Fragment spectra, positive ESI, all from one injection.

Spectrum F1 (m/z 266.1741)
m/z:266.1743 abundance:100 label:precursor
m/z:248.1638 abundance:45 label:C15H22NO2+ (loss of H2O)
m/z:249.1470 abundance:22 label:C15H21O3+ (loss of NH3)
m/z:203.1419 abundance:13 label:C14H19O+ (loss of CH5NO2)
m/z:175.1103 abundance:10 label:C12H15O+ (loss of C3H9NO2)
m/z:135.0804 abundance:10 label:C9H11O+
m/z:114.0905 abundance:10 label:C6H12NO+
m/z:248.1302 abundance:9
m/z:238.1779 abundance:9
m/z:192.9626 abundance:6
m/z:231.1373 abundance:6 label:C15H19O2+ (loss of H2O + NH3)
m/z:140.1060 abundance:6 label:C8H14NO+
m/z:126.9484 abundance:6
m/z:58.9832 abundance:5
m/z:69.9902 abundance:5
m/z:220.1702 abundance:5
m/z:79.1034 abundance:5
m/z:74.0413 abundance:5
m/z:65.0803 abundance:5
m/z:72.9127 abundance:5
m/z:90.9097 abundance:5
m/z:122.0330 abundance:4
Call: C15H24NO3+; most likely C15H23NO3 as [M+H]+. No structure assigned. Observed at 370 s.

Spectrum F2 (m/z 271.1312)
m/z:271.1299 abundance:100 label:precursor
m/z:253.0847 abundance:5
m/z:253.1226 abundance:4
m/z:243.1015 abundance:4 label:C15H15O3+ (loss of C2H4)
m/z:243.1364 abundance:3 label:C16H19O2+ (loss of CO)
m/z:225.0904 abundance:3 label:C15H13O2+ (loss of C2H6O)
m/z:253.1588 abundance:3
m/z:211.1110 abundance:3 label:C15H15O+ (loss of C2H4O2)
m/z:225.1268 abundance:3 label:C16H17O+ (loss of CH2O2)
m/z:229.0846 abundance:3 label:C14H13O3+ (loss of C3H6)
m/z:243.0636 abundance:2
m/z:215.1066 abundance:2 label:C14H15O2+ (loss of C3H4O)
m/z:85.0646 abundance:2 label:C5H9O+
m/z:243.1743 abundance:2
m/z:229.1210 abundance:2 label:C15H17O2+ (loss of C2H2O)
m/z:225.1634 abundance:2
m/z:109.1007 abundance:2 label:C8H13+
m/z:253.0475 abundance:2
m/z:239.0701 abundance:2
m/z:211.0748 abundance:2 label:C14H11O2+ (loss of C3H8O)
m/z:187.1121 abundance:2
m/z:199.1112 abundance:2 label:C14H15O+ (loss of C3H4O2)
m/z:189.0897 abundance:2 label:C12H13O2+ (loss of C5H6O)
m/z:142.1229 abundance:1
m/z:201.1261 abundance:1 label:C14H17O+ (loss of C3H2O2)
m/z:99.0439 abundance:1 label:C5H7O2+
m/z:99.0801 abundance:1 label:C6H11O+
m/z:229.1581 abundance:1
m/z:211.1473 abundance:1
m/z:215.0696 abundance:1 label:C13H11O3+ (loss of C4H8)
Call: Tentative composition C17H19O3+. May be an in-source fragment. Observed at 374 s.

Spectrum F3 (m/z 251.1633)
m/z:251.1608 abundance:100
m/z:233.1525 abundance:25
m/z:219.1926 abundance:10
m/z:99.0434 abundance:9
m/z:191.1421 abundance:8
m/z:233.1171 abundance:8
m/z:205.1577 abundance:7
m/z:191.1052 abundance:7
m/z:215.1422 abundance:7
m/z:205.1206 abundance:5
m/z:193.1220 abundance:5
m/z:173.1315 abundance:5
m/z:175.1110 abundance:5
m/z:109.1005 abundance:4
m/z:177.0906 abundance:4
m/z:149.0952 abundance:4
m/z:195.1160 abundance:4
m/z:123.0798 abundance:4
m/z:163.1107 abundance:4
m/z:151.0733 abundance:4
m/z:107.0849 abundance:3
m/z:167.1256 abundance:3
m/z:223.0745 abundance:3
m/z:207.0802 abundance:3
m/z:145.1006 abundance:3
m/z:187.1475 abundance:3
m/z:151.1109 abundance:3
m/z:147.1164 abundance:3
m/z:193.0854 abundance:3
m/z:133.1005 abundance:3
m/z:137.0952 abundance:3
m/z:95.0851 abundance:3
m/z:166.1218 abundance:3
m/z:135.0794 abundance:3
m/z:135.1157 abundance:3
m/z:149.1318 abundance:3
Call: Precursor loses H2O to 233.1525, 2 H2O to 215.1422, CH2O2 to 205.1577, C2H4O2 to 191.1421. By mass alone: 173.1315 C13H17+, 163.1107 C11H15O+, 151.1109 C10H15O+, 149.1318 C11H17+, 149.0952 C10H13O+, 147.1164 C11H15+, 145.1006 C11H13+, 137.0952 C9H13O+, 135.0794 C9H11O+, 133.1005 C10H13+, 123.0798 C8H11O+, 109.1005 C8H13+, 107.0849 C8H11+, 99.0434 C5H7O2+, 95.0851 C7H11+. No formula scored well. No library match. Observed at 375 s.

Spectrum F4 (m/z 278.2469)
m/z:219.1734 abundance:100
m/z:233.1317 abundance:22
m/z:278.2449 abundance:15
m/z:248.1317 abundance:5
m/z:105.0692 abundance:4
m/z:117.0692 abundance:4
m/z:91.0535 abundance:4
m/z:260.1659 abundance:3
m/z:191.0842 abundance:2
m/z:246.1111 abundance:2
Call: Precursor loses C3H9N to 219.1734. Formula candidates: C18H32NO+ (score 0.80, explains 46%). If right, neutral C18H31NO, [M+H]+. Under C18H32NO+: assigned ions: 219.1734 C15H23O+, 117.0692 C9H9+, 105.0692 C8H9+. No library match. Observed at 377 s.

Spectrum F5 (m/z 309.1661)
m/z:309.1655 abundance:100 label:precursor
m/z:277.1404 abundance:5 label:C14H22NaO4+ (loss of CH4O)
m/z:291.1934 abundance:4
m/z:291.1566 abundance:3
m/z:273.1845 abundance:2
m/z:221.1148 abundance:2 label:C11H18NaO3+ (loss of C4H8O2)
m/z:209.0782 abundance:2 label:C9H14NaO4+
m/z:247.1658 abundance:1 label:C14H24NaO2+ (loss of CH2O3)
m/z:249.1103 abundance:1
m/z:139.0359 abundance:1 label:C5H8NaO3+
m/z:249.1476 abundance:1 label:C15H21O3+ (loss of H5NaO2)
m/z:235.1309 abundance:1
m/z:281.0988 abundance:1
m/z:291.1003 abundance:1
m/z:245.1515 abundance:1
m/z:263.1625 abundance:1
m/z:251.1247 abundance:1 label:C12H20NaO4+ (loss of C3H6O)
m/z:193.0832 abundance:1 label:C9H14NaO3+
m/z:149.0957 abundance:1 label:C10H13O+
m/z:137.0586 abundance:1 label:C8H9O2+
m/z:139.0744 abundance:1 label:C8H11O2+
m/z:277.0848 abundance:1
m/z:121.1007 abundance:1 label:C9H13+
m/z:273.1475 abundance:1
m/z:207.0988 abundance:1 label:C10H16NaO3+
m/z:189.1262 abundance:1 label:C13H17O+
m/z:245.1878 abundance:1
Call: Tentative composition C15H26NaO5+. Observed at 379 s.

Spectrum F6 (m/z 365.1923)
m/z:365.1931 abundance:100 label:precursor
m/z:347.1815 abundance:7 label:C18H28NaO5+ (loss of H2O)
m/z:193.0828 abundance:5 label:C9H14NaO3+
m/z:305.1359 abundance:3
m/z:251.1250 abundance:3 label:C12H20NaO4+
m/z:207.0979 abundance:3 label:C10H16NaO3+
m/z:150.0656 abundance:3
m/z:307.1510 abundance:2 label:C15H24NaO5+ (loss of C3H6O)
m/z:305.1721 abundance:2 label:C16H26NaO4+ (loss of C2H4O2)
m/z:181.0828 abundance:2 label:C8H14NaO3+
m/z:303.1950 abundance:2
m/z:195.0992 abundance:2 label:C9H16NaO3+
m/z:319.1881 abundance:2
m/z:123.0415 abundance:2 label:C5H8NaO2+
m/z:333.1672 abundance:2
m/z:321.1671 abundance:2
m/z:277.1414 abundance:2 label:C16H21O4+ (loss of C2H9NaO2)
m/z:277.1774 abundance:2
m/z:319.1516 abundance:2
m/z:137.0584 abundance:1 label:C8H9O2+
m/z:251.0894 abundance:1
m/z:261.1471 abundance:1 label:C16H21O3+
m/z:209.0785 abundance:1 label:C9H14NaO4+
m/z:347.1450 abundance:1
m/z:265.1409 abundance:1 label:C13H22NaO4+
m/z:165.0898 abundance:1 label:C10H13O2+
m/z:293.1364 abundance:1
m/z:223.0937 abundance:1 label:C10H16NaO4+
m/z:191.1046 abundance:1
m/z:221.1152 abundance:1
m/z:177.0895 abundance:1 label:C11H13O2+
m/z:287.1650 abundance:1
m/z:179.0675 abundance:1 label:C8H12NaO3+
m/z:165.0527 abundance:1
m/z:239.0903 abundance:1 label:C12H15O5+
m/z:195.0634 abundance:1
Call: C18H30NaO6+; most likely C18H30O6 as [M+Na]+. No structure assigned. Observed at 382 s.

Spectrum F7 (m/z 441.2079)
m/z:441.2058 abundance:100 label:precursor
m/z:211.0931 abundance:14 label:C9H16NaO4+
m/z:267.1192 abundance:13 label:C12H20NaO5+
m/z:197.0776 abundance:13 label:C8H14NaO4+
m/z:253.1035 abundance:11 label:C11H18NaO5+
m/z:245.1364 abundance:3 label:C12H21O5+
m/z:231.1214 abundance:2 label:C11H19O5+
m/z:123.0412 abundance:2 label:C5H8NaO2+
m/z:295.1494 abundance:2 label:C14H24NaO5+
m/z:193.0823 abundance:2 label:C9H14NaO3+
m/z:189.1108 abundance:2 label:C9H17O4+
m/z:181.0824 abundance:1 label:C8H14NaO3+
m/z:367.1715 abundance:1 label:C17H28NaO7+ (loss of C3H6O2)
m/z:175.0949 abundance:1 label:C8H15O4+
m/z:137.0576 abundance:1 label:C6H10NaO2+
m/z:309.1265 abundance:1
m/z:237.1081 abundance:1 label:C11H18NaO4+
m/z:255.1188 abundance:1 label:C11H20NaO5+
m/z:195.0981 abundance:1 label:C9H16NaO3+
m/z:235.1287 abundance:1 label:C12H20NaO3+
m/z:209.1133 abundance:1 label:C10H18NaO3+
m/z:255.0809 abundance:1
m/z:423.1956 abundance:1
m/z:125.0582 abundance:1
m/z:165.0874 abundance:1 label:C8H14NaO2+
m/z:223.0939 abundance:1 label:C10H16NaO4+
m/z:269.1325 abundance:1
m/z:195.0610 abundance:1 label:C8H12NaO4+
m/z:125.0363 abundance:1
m/z:179.1033 abundance:1 label:C9H16NaO2+
m/z:221.1139 abundance:1 label:C11H18NaO3+
m/z:209.0777 abundance:1 label:C9H14NaO4+
m/z:330.8420 abundance:1
m/z:223.1290 abundance:1 label:C11H20NaO3+
m/z:391.8506 abundance:1
m/z:181.0452 abundance:1
Call: Tentative composition C20H34NaO9+. Observed at 382 s.

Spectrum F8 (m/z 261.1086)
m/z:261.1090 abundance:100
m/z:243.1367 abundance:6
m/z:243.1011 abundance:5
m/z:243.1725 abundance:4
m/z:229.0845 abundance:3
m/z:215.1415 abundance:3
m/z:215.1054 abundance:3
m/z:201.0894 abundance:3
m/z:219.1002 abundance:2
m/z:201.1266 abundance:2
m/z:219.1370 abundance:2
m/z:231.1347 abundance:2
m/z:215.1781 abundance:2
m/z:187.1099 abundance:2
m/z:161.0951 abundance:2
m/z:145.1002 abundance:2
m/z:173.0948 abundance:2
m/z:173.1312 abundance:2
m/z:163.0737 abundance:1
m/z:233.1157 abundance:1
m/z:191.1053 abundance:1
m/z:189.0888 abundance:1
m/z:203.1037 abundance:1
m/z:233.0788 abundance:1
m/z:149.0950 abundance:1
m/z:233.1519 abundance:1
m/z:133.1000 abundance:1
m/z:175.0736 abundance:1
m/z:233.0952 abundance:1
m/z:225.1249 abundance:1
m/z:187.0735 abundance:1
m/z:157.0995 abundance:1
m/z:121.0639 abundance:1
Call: Tentative composition C13H18NaO4+. A better scan would help confirm this. Observed at 391 s.

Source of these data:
Source given for the study: environmental samples
Acquired on: LTQ Orbitrap Elite
Study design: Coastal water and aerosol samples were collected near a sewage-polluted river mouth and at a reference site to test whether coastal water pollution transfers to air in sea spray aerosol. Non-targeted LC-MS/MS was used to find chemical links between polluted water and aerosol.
This injection: material: sea spray aerosol on filter
Project: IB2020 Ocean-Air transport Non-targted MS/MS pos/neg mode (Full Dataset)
